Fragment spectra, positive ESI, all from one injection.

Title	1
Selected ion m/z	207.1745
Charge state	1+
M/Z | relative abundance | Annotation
53.0395 | 38 | 
55.0552 | 204 | C4H7+
56.9657 | 185 | 
57.9358 | 437 | 
67.0551 | 297 | C5H7+
69.0707 | 114 | C5H9+
74.9382 | 220 | 
79.0549 | 269 | C6H7+
81.0706 | 332 | C6H9+
84.9604 | 763 | 
91.0549 | 437 | C7H7+
92.9486 | 79 | 
93.0705 | 492 | C7H9+
95.0497 | 93 | C6H7O+
95.0861 | 260 | C7H11+
98.9619 | 44 | 
102.9567 | 35 | 
102.9709 | 193 | 
105.0704 | 466 | C8H9+
107.0860 | 295 | C8H11+
109.1014 | 65 | C8H13+
115.9645 | 1000 | 
116.9724 | 993 | 
119.0859 | 389 | C9H11+
120.9808 | 38 | 
121.1016 | 136 | C9H13+
131.0858 | 89 | 
133.1014 | 211 | C10H13+
133.9749 | 298 | 
143.9964 | 34 | 
147.1167 | 182 | C11H15+
149.1326 | 492 | C11H17+
156.9900 | 47 | 
184.0022 | 49 | 
189.1639 | 214 | C14H21+
207.1749 | 175 | C14H23O+ precursor
Assignment: C14H23O+; most likely C14H22O as [M+H]+. No structure assigned. Estimated probability 0.74. Eluted at 7.1 min. CE 60.

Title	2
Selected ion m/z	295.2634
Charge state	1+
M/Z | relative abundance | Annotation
53.0396 | 96 | C4H5+
55.0187 | 69 | C3H3O+
55.0551 | 877 | C4H7+
56.9002 | 50 | 
57.0706 | 114 | C4H9+
67.0551 | 1000 | C5H7+
69.0707 | 500 | C5H9+
79.0550 | 418 | C6H7+
81.0706 | 806 | C6H9+
83.0862 | 350 | C6H11+
87.9520 | 60 | 
89.0422 | 63 | 
91.0551 | 471 | C7H7+
93.0703 | 327 | C7H9+
95.0494 | 83 | C6H7O+
95.0861 | 592 | C7H11+
97.1018 | 116 | C7H13+
105.0703 | 148 | C8H9+
107.0859 | 164 | C8H11+
109.1014 | 252 | C8H13+
119.0861 | 118 | C9H11+
133.1014 | 127 | C10H13+
182.8680 | 58 | 
189.1899 | 66 | 
263.2388 | 74 | C18H31O+
Assignment: Tentatively the lipid FA 18:1;O methyl ester (C19H36O3, [M+H-H2O]+). Estimated probability 0.62. Eluted at 7.5 min. CE 60.

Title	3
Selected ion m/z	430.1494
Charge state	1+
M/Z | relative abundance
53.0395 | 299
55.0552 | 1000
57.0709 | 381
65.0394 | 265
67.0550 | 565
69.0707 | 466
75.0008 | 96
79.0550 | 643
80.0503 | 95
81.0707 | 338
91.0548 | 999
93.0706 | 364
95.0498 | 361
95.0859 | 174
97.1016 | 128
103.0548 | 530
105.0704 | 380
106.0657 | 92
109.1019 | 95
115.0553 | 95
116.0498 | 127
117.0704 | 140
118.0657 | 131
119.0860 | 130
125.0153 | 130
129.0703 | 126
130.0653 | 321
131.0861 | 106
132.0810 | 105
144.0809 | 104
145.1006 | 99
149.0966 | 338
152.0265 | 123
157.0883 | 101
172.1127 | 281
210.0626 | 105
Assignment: Fragments with one fitting formula: 172.1127 C12H14N+, 149.0966 C10H13O+, 132.0810 C9H10N+, 131.0861 C10H11+, 130.0653 C9H8N+, 129.0703 C10H9+, 119.0860 C9H11+, 118.0657 C8H8N+, 117.0704 C9H9+, 116.0498 C8H6N+, 115.0553 C9H7+, 109.1019 C8H13+, 106.0657 C7H8N+, 105.0704 C8H9+, 103.0548 C8H7+, 97.1016 C7H13+, 95.0859 C7H11+, 95.0498 C6H7O+, 93.0706 C7H9+, 91.0548 C7H7+, 81.0707 C6H9+, 80.0503 C5H6N+, 79.0550 C6H7+, 69.0707 C5H9+, 67.0550 C5H7+. Often a marker: 130.0653 (indole methylene), 91.0548 (benzyl or tropylium); isomers are possible. Formula: undetermined. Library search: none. Eluted at 9.0 min. CE 60.

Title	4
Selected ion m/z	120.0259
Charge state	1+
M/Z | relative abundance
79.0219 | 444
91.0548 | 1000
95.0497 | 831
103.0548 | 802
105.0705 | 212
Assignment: Formula: undetermined. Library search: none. Eluted at 10.3 min. CE 60.

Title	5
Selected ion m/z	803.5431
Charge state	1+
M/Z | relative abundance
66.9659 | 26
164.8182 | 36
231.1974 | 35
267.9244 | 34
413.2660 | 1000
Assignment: Ion formula probably C48H76NaO8+. Eluted at 6.0 min. CE 60.

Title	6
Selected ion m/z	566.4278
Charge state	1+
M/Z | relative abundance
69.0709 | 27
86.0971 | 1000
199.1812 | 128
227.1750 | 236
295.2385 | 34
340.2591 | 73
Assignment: Fragments with one fitting formula: 86.0971 C5H12N+. Often a marker: 86.0971 (leucine or isoleucine immonium); isomers are possible. Formula: undetermined. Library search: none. Eluted at 7.6 min. CE 60.

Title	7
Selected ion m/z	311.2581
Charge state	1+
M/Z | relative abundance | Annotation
53.0395 | 70 | C4H5+
55.0187 | 30 | 
55.0552 | 449 | C4H7+
56.9656 | 27 | 
57.0708 | 83 | C4H9+
65.0393 | 28 | 
67.0551 | 1000 | C5H7+
69.0707 | 260 | C5H9+
71.0499 | 112 | C4H7O+
79.0550 | 408 | C6H7+
81.0707 | 849 | C6H9+
83.0498 | 62 | C5H7O+
83.0862 | 79 | C6H11+
85.0656 | 68 | C5H9O+
91.0549 | 256 | C7H7+
93.0704 | 268 | C7H9+
95.0498 | 74 | C6H7O+
95.0861 | 579 | C7H11+
97.0654 | 74 | C6H9O+
97.1019 | 33 | 
105.0703 | 164 | C8H9+
107.0861 | 125 | C8H11+
109.1015 | 227 | C8H13+
117.0702 | 34 | 
119.0859 | 84 | C9H11+
121.1019 | 137 | C9H13+
123.1171 | 76 | C9H15+
125.0966 | 25 | 
128.0628 | 20 | 
131.0856 | 30 | 
133.1011 | 65 | C10H13+
135.1167 | 71 | C10H15+
145.1006 | 21 | 
147.1167 | 84 | C11H15+
161.1324 | 30 | 
261.2209 | 71 | 
Assignment: Tentatively the lipid FA 18:2;O methyl ester (C19H34O3, [M+H]+). Estimated probability 0.52. Eluted at 7.4 min. CE 60.

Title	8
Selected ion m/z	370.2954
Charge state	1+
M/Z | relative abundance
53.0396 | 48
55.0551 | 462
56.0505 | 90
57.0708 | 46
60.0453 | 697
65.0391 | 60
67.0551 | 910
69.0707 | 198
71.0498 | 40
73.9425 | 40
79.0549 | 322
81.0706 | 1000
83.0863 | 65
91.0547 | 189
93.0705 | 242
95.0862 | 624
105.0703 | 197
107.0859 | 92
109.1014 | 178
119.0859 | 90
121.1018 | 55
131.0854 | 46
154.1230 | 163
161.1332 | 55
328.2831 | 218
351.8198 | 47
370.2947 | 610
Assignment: Fragments with one fitting formula: 161.1332 C12H17+, 154.1230 C9H16NO+, 121.1018 C9H13+, 119.0859 C9H11+, 109.1014 C8H13+, 107.0859 C8H11+, 105.0703 C8H9+, 95.0862 C7H11+, 93.0705 C7H9+, 91.0547 C7H7+, 83.0863 C6H11+, 81.0706 C6H9+, 79.0549 C6H7+, 69.0707 C5H9+, 67.0551 C5H7+, 65.0391 C5H5+. Often a marker: 91.0547 (benzyl or tropylium); isomers are possible. Formula: undetermined. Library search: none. Eluted at 7.5 min. CE 60.

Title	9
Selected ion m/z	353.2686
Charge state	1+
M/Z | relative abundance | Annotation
53.0397 | 87 | C4H5+
55.0186 | 46 | C3H3O+
55.0552 | 605 | C4H7+
57.0345 | 259 | C3H5O+
57.0708 | 50 | C4H9+
65.0395 | 56 | C5H5+
67.0551 | 1000 | C5H7+
69.0708 | 229 | C5H9+
71.0863 | 636 | C5H11+
79.0550 | 686 | C6H7+
81.0707 | 828 | C6H9+
83.0862 | 94 | C6H11+
91.0549 | 373 | C7H7+
93.0705 | 403 | C7H9+
95.0496 | 95 | C6H7O+
95.0861 | 441 | C7H11+
99.0811 | 356 | C6H11O+
105.0704 | 162 | C8H9+
107.0860 | 181 | C8H11+
109.1018 | 148 | C8H13+
117.0702 | 54 | C9H9+
119.0859 | 97 | C9H11+
121.1015 | 114 | C9H13+
123.1171 | 47 | C9H15+
131.0856 | 92 | C10H11+
135.1172 | 56 | C10H15+
145.1012 | 52 | C11H13+
147.1171 | 257 | C11H15+
149.1322 | 46 | 
161.1327 | 29 | 
163.1485 | 33 | 
165.1271 | 31 | 
173.1317 | 34 | 
261.2217 | 114 | C18H29O+
279.2325 | 35 | 
353.2670 | 126 | C21H37O4+ precursor
Assignment: Likely the lipid MG 18:3 (C21H36O4, [M+H]+). Estimated probability 0.76. Eluted at 7.5 min. CE 60.

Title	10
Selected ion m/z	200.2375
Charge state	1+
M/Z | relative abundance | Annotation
53.0039 | 5 | 
55.9354 | 12 | 
57.0708 | 52 | C4H9+
116.1439 | 116 | C7H18N+
117.0694 | 6 | 
128.9512 | 64 | 
135.9452 | 24 | 
143.8813 | 6 | 
146.9616 | 33 | 
153.9562 | 8 | 
158.9614 | 8 | 
177.1266 | 7 | 
200.2375 | 1000 | C13H30N+ precursor
Assignment: Composition C13H30N+; not identified further. Likely class: Organonitrogen compounds. A better scan would help confirm this. Estimated probability 0.98. Eluted at 9.1 min. CE 60.

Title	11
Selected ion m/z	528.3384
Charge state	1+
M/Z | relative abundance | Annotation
51.8024 | 26 | 
59.0500 | 671 | C3H7O+
73.0292 | 727 | C3H5O2+
87.0447 | 1000 | C4H7O2+
92.3031 | 68 | 
244.6058 | 36 | 
Assignment: C24H50NO11+; most likely C24H46O11 as [M+NH4]+. No structure assigned. Estimated probability 0.96. Eluted at 11.8 min. CE 60.

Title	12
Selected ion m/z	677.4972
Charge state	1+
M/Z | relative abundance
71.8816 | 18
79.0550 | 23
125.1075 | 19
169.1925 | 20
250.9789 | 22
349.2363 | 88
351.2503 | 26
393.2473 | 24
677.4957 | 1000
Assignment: Fragments with one fitting formula: 125.1075 C7H13N2+, 79.0550 C6H7+. Formula: undetermined. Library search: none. Eluted at 11.1 min. CE 60.

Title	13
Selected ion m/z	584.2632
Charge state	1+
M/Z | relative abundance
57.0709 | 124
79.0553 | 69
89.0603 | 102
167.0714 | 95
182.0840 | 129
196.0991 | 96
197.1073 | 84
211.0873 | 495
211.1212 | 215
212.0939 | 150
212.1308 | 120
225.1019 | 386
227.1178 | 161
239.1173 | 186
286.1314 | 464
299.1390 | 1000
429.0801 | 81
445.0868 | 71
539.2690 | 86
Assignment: Fragments with one fitting formula: 167.0714 C9H11O3+, 89.0603 C4H9O2+. Formula: undetermined. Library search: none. Eluted at 12.7 min. CE 60.

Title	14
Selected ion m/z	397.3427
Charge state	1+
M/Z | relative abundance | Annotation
70.0660 | 1000 | C4H8N+
Assignment: Ion formula probably C23H45N2O3+. Likely class: Carboxylic acids and derivatives. Estimated probability 0.88. Eluted at 9.6 min. CE 60.

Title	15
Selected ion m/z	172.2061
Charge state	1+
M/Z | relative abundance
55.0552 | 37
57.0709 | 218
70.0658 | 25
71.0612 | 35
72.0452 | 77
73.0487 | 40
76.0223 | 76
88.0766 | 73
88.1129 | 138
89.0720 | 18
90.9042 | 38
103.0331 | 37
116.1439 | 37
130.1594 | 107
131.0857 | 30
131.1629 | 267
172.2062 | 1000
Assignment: C11H26N+; most likely C11H25N as [M+H]+. No structure assigned. Eluted at 11.2 min. CE 60.

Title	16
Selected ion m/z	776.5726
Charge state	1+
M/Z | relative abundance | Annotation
57.0709 | 584 | C4H9+
59.0500 | 65 | C3H7O+
71.0865 | 381 | C5H11+
73.0293 | 72 | C3H5O2+
73.0656 | 124 | C4H9O+
85.1020 | 88 | C6H13+
87.0448 | 134 | C4H7O2+
89.0603 | 1000 | C4H9O2+
118.0661 | 65 | 
133.0864 | 352 | C6H13O3+
243.9969 | 73 | 
550.2958 | 75 | 
705.3395 | 70 | 
Assignment: C38H82NO14+; most likely C38H78O14 as [M+NH4]+. No structure assigned. Likely class: Organooxygen compounds. Estimated probability 0.90. Eluted at 9.3 min. CE 60.
Candidates for C38H78O14 [M+NH4]+, with the chance of each: CCCCCCCCCCCCOCCOCCOCCOCCOCCOCCOCCOCCOCCOCCOCCOCCOCCO, p=47%; something else, p=53%

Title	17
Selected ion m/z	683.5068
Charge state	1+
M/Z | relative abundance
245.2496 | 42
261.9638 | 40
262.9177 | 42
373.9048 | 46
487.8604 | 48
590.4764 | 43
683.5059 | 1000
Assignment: Likely inorganic or metal-containing ion. Estimated probability 0.65. Eluted at 7.2 min. CE 60.

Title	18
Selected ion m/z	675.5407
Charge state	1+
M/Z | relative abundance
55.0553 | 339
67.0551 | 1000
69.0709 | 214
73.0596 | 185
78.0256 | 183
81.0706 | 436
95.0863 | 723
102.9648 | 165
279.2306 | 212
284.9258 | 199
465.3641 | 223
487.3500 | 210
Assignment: Fragments with one fitting formula: 95.0863 C7H11+, 81.0706 C6H9+. Formula: undetermined. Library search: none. Eluted at 8.9 min. CE 60.

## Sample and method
Source: Rattus norvegicus
Mass spectrometer: Thermo Q Exactive Orbitrap
Preparation in this study: Feces (100 mg) extracted with 75% methanol, sonicated, centrifuged and filtered; reversed-phase UPLC HSS T3 column, Thermo Q Exactive Orbitrap.
Run details: treatment: normal saline (CCl4 model control); time: 2 weeks; material: feces; health: CCl4-induced liver fibrosis; sample source: normal saline
Dataset: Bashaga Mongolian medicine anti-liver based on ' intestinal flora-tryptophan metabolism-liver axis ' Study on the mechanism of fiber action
